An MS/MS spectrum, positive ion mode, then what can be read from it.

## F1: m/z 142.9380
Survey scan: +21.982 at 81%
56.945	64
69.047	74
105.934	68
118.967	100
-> Reads as inorganic or metal-containing ion. (p = 0.65). tR 13.4 min. CE 35.

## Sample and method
Source: Homo sapiens
MS platform: Obitrap ID-X Tribrid
Sample metadata: time: 834 days post-mortem; decomposition stage: Skeletonised; clinical group: deceased body donor; method: HILIC, positive ESI, metabolomics; material: tibial bone
Data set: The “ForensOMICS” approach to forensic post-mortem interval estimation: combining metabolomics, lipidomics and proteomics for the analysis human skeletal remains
